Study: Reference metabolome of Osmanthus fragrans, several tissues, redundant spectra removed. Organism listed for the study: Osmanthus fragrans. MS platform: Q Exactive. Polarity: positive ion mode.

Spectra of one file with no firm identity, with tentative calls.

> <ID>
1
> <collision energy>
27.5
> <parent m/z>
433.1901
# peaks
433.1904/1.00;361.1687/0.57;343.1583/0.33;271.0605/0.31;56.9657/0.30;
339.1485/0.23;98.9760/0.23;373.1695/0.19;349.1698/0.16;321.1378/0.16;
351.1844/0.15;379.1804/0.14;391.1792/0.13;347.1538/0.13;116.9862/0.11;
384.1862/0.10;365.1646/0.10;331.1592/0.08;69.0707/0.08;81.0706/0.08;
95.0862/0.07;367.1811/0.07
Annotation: Losses from the precursor: C2H2O to 391.1792, C2H4O2 to 373.1695. Fragments with one fitting formula: 95.0862 C7H11+, 81.0706 C6H9+. Formula: undetermined. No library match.

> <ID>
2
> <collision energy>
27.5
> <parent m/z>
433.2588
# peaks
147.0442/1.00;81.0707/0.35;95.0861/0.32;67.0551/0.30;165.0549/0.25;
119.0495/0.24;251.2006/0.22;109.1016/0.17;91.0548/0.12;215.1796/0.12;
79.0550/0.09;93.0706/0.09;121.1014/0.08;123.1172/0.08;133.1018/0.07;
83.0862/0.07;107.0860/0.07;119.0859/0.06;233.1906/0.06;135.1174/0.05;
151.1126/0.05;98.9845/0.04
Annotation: Likely formula C25H36O6 ([M+H]+, ion C25H37O6+).
Fragment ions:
m/z 251.2006 C16H27O2+
m/z 233.1906 C16H25O+
m/z 215.1796 C16H23+
m/z 165.0549 C9H9O3+
m/z 151.1126 C10H15O+
m/z 147.0442 C9H7O2+
m/z 135.1174 C10H15+
m/z 133.1018 C10H13+
m/z 123.1172 C9H15+
m/z 121.1014 C9H13+
m/z 119.0859 C9H11+
m/z 119.0495 C8H7O+
m/z 109.1016 C8H13+
m/z 107.0860 C8H11+
m/z 95.0861 C7H11+
m/z 93.0706 C7H9+
m/z 91.0548 C7H7+
m/z 83.0862 C6H11+
m/z 81.0707 C6H9+
m/z 79.0550 C6H7+
m/z 67.0551 C5H7+

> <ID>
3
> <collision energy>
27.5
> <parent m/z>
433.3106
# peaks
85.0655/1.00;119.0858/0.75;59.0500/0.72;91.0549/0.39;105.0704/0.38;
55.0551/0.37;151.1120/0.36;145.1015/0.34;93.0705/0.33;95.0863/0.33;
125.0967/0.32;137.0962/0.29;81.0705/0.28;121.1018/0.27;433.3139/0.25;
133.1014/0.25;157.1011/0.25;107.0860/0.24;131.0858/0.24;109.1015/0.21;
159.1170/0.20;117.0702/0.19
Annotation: Ion formula probably C30H41O2+. Class: Prenol lipids.
Candidates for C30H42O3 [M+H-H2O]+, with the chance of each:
CC(C=CC=C(C)C=CC1=C(C)CC(O)CC1(C)C)=CC=CC=C(C)C=CC(=O)C(C)(C)O (6%)
CC(C=CC=C(C)C=CC12OC1(C)CC(O)CC2(C)C)=CC=CC=C(C)C=CC=C(C)CO (in silico) (5%)
something else (89%)
Fragment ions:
m/z 433.3139 precursor
m/z 159.1170 C12H15+
m/z 157.1011 C12H13+
m/z 151.1120 C10H15O+
m/z 145.1015 C11H13+
m/z 137.0962 C9H13O+
m/z 133.1014 C10H13+
m/z 131.0858 C10H11+
m/z 125.0967 C8H13O+
m/z 121.1018 C9H13+
m/z 119.0858 C9H11+
m/z 117.0702 C9H9+
m/z 109.1015 C8H13+
m/z 107.0860 C8H11+
m/z 105.0704 C8H9+
m/z 95.0863 C7H11+
m/z 93.0705 C7H9+
m/z 91.0549 C7H7+
m/z 85.0655 C5H9O+
m/z 81.0705 C6H9+
m/z 59.0500 C3H7O+
m/z 55.0551 C4H7+

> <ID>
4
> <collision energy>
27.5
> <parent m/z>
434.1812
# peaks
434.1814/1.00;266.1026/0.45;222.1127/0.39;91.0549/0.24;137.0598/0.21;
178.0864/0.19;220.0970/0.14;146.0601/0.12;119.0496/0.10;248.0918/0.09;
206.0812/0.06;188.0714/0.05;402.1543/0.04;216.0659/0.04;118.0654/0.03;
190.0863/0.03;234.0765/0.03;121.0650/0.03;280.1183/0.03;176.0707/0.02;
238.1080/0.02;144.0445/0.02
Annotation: Tentative formulas, best first: C22H28NO8+ (97% of fragment height). If C22H28NO8+: peaks explained: 280.1183 C14H18NO5+, 266.1026 C13H16NO5+, 248.0918 C13H14NO4+, 238.1080 C12H16NO4+, 234.0765 C12H12NO4+, 222.1127 C12H16NO3+, 220.0970 C12H14NO3+, 216.0659 C12H10NO3+, 206.0812 C11H12NO3+, 190.0863 C11H12NO2+, 188.0714 C11H10NO2+, 178.0864 C10H12NO2+, 176.0707 C10H10NO2+, 137.0598 C8H9O2+, 121.0650 C8H9O+, 119.0496 C8H7O+, 91.0549 C7H7+. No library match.

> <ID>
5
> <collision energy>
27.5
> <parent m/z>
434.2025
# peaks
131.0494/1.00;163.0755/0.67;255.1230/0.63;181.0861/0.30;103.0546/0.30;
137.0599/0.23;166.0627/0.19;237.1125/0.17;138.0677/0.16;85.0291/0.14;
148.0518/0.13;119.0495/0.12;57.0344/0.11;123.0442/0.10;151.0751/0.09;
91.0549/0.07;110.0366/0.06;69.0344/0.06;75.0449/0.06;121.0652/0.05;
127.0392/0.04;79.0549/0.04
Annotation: [M+NH4]+ of C19H28O10; a weak lead is COc1cc(C=CCO)ccc1OC(CO)COC1OC(CO)C(O)C(O)C1O or something close to it.
Candidates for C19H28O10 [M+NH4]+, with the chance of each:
COc1cc(C=CCO)ccc1OC(CO)COC1OC(CO)C(O)C(O)C1O (28%)
COc1cc(C=CCOC(CO)COC2OC(CO)C(O)C(O)C2O)ccc1O (13%)
something else (59%)
Fragment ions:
m/z 255.1230 C13H19O5+
m/z 237.1125 C13H17O4+
m/z 181.0861 C10H13O3+
m/z 166.0627 C9H10O3+•
m/z 163.0755 C10H11O2+
m/z 151.0751 C9H11O2+
m/z 148.0518 C9H8O2+•
m/z 138.0677 C8H10O2+•
m/z 137.0599 C8H9O2+
m/z 131.0494 C9H7O+
m/z 127.0392 C6H7O3+
m/z 123.0442 C7H7O2+
m/z 121.0652 C8H9O+
m/z 119.0495 C8H7O+
m/z 103.0546 C8H7+
m/z 91.0549 C7H7+
m/z 85.0291 C4H5O2+
m/z 79.0549 C6H7+
m/z 75.0449 C3H7O2+
m/z 69.0344 C4H5O+
m/z 57.0344 C3H5O+

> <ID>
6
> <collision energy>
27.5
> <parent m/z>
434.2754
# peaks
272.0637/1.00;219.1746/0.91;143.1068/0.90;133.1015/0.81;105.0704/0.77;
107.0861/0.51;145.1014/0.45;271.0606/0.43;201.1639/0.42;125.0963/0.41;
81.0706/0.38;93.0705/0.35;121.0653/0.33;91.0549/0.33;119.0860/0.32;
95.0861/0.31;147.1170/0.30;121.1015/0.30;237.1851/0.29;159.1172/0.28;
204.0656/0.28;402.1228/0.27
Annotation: The ion is C21H40NO8+.
Fragment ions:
m/z 237.1851 C15H25O2+
m/z 219.1746 C15H23O+
m/z 204.0656 C11H10NO3+
m/z 201.1639 C15H21+
m/z 159.1172 C12H15+
m/z 147.1170 C11H15+
m/z 145.1014 C11H13+
m/z 143.1068 C8H15O2+
m/z 133.1015 C10H13+
m/z 125.0963 C8H13O+
m/z 121.1015 C9H13+
m/z 121.0653 C8H9O+
m/z 119.0860 C9H11+
m/z 107.0861 C8H11+
m/z 105.0704 C8H9+
m/z 95.0861 C7H11+
m/z 93.0705 C7H9+
m/z 91.0549 C7H7+
m/z 81.0706 C6H9+

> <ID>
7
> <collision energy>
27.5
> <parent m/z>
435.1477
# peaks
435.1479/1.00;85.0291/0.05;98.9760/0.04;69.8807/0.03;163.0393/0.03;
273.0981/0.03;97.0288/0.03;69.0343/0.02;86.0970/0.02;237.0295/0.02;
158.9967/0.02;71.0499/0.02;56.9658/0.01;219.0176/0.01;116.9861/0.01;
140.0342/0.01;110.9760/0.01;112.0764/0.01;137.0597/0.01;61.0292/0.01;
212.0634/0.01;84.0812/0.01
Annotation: Fragments with one fitting formula: 140.0342 C6H6NO3+, 112.0764 C6H10NO+, 97.0288 C5H5O2+, 86.0970 C5H12N+, 85.0291 C4H5O2+, 84.0812 C5H10N+, 71.0499 C4H7O+. Formula: undetermined. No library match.

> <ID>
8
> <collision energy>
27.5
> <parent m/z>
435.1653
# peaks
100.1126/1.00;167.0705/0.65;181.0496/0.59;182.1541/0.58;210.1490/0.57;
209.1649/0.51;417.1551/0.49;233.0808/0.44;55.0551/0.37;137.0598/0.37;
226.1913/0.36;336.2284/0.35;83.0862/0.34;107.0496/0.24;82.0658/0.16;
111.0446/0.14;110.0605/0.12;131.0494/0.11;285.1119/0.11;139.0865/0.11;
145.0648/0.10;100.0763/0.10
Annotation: Likely formula C22H26O9 ([M+H]+, ion C22H27O9+). Class: Furanoid lignans.
Candidates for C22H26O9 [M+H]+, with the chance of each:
Ciwujiatone, COc1cc(C(=O)C2COC(c3cc(OC)c(O)c(OC)c3)C2CO)cc(OC)c1O (45%)
something else (55%)
Fragment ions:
m/z 417.1551 C22H25O8+ (H2O lost)
m/z 285.1119 C17H17O4+
m/z 233.0808 C13H13O4+
m/z 181.0496 C9H9O4+
m/z 167.0705 C9H11O3+
m/z 145.0648 C10H9O+
m/z 137.0598 C8H9O2+
m/z 131.0494 C9H7O+
m/z 111.0446 C6H7O2+
m/z 107.0496 C7H7O+
m/z 83.0862 C6H11+
m/z 55.0551 C4H7+

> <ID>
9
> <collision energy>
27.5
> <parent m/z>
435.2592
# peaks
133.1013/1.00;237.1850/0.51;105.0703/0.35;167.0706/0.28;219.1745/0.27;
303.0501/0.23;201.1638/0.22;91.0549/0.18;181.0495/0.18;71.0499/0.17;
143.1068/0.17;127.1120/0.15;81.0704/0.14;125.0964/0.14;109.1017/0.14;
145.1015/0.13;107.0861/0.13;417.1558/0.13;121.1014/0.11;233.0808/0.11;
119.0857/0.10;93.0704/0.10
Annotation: Likely formula C21H38O9 ([M+H]+, ion C21H39O9+).
Fragment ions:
m/z 237.1850 C15H25O2+
m/z 233.0808 C13H13O4+
m/z 219.1745 C15H23O+
m/z 201.1638 C15H21+
m/z 181.0495 C9H9O4+
m/z 167.0706 C9H11O3+
m/z 145.1015 C11H13+
m/z 143.1068 C8H15O2+
m/z 133.1013 C10H13+
m/z 127.1120 C8H15O+
m/z 125.0964 C8H13O+
m/z 121.1014 C9H13+
m/z 119.0857 C9H11+
m/z 109.1017 C8H13+
m/z 107.0861 C8H11+
m/z 105.0703 C8H9+
m/z 93.0704 C7H9+
m/z 91.0549 C7H7+
m/z 81.0704 C6H9+
m/z 71.0499 C4H7O+

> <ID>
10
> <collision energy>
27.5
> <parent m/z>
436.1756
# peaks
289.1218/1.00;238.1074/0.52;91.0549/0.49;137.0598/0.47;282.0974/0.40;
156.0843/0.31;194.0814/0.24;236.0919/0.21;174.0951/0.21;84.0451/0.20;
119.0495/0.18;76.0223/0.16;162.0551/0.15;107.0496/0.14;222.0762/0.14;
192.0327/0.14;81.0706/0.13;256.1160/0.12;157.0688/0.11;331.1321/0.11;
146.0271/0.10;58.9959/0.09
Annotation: Fragments with one fitting formula: 107.0496 C7H7O+, 91.0549 C7H7+, 84.0451 C4H6NO+, 81.0706 C6H9+. Tentative formulas, best first: C17H30N3O8S+ (96% of fragment height). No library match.

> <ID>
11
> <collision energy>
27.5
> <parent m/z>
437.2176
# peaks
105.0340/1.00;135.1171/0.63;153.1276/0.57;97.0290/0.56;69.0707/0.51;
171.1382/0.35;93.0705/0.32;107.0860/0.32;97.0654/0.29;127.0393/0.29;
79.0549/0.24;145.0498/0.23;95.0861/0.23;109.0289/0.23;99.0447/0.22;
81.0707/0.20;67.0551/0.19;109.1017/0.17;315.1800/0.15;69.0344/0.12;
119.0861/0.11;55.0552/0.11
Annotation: Ion formula probably C23H33O8+.
Fragment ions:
m/z 315.1800 C16H27O6+
m/z 171.1382 C10H19O2+
m/z 153.1276 C10H17O+
m/z 145.0498 C6H9O4+
m/z 135.1171 C10H15+
m/z 127.0393 C6H7O3+
m/z 119.0861 C9H11+
m/z 109.1017 C8H13+
m/z 109.0289 C6H5O2+
m/z 107.0860 C8H11+
m/z 105.0340 C7H5O+
m/z 99.0447 C5H7O2+
m/z 97.0654 C6H9O+
m/z 97.0290 C5H5O2+
m/z 95.0861 C7H11+
m/z 93.0705 C7H9+
m/z 81.0707 C6H9+
m/z 79.0549 C6H7+
m/z 69.0707 C5H9+
m/z 69.0344 C4H5O+
m/z 67.0551 C5H7+
m/z 55.0552 C4H7+

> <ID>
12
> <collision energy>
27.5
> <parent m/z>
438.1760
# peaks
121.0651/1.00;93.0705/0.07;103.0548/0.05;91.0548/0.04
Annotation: Ion formula probably C21H28NO9+.
Candidates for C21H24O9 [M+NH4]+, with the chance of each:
COC(=O)C1=COC(COC(C)=O)C(C=O)C1CC(=O)OCCc1ccc(O)cc1 (14%)
something else (86%)
Fragment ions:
m/z 121.0651 C8H9O+
m/z 103.0548 C8H7+
m/z 93.0705 C7H9+
m/z 91.0548 C7H7+

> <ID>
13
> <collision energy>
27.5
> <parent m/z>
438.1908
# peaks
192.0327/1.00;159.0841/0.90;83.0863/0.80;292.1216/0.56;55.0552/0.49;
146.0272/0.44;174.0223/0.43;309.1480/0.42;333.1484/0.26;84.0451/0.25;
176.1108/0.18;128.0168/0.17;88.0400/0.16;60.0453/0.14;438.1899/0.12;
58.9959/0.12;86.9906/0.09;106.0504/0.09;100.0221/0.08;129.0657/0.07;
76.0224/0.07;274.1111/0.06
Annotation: Losses from the precursor: C5H7NO3 to 309.1480. Fragments with one fitting formula: 129.0657 C5H9N2O2+, 106.0504 C3H8NO3+, 88.0400 C3H6NO2+, 84.0451 C4H6NO+, 83.0863 C6H11+. Tentative formulas, best first: C17H32N3O8S+ (84% of fragment height). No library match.

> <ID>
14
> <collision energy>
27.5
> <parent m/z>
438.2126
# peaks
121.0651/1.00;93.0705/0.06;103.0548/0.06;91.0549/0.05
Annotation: Ion formula probably C22H32NO8+.
Fragment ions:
m/z 121.0651 C8H9O+
m/z 103.0548 C8H7+
m/z 93.0705 C7H9+
m/z 91.0549 C7H7+

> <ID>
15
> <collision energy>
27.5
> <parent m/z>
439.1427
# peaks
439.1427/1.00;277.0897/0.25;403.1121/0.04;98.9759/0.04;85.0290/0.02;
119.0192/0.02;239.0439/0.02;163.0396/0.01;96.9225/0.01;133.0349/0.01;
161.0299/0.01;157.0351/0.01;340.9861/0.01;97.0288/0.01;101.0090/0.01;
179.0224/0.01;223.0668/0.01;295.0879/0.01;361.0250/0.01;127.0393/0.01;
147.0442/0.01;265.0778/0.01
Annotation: Likely formula C15H28O13 ([M+Na]+, ion C15H28NaO13+).
Fragment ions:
m/z 439.1427 precursor
m/z 277.0897 C9H18NaO8+
m/z 163.0396 C9H7O3+
m/z 157.0351 C3H9O7+
m/z 97.0288 C5H5O2+
m/z 85.0290 C4H5O2+
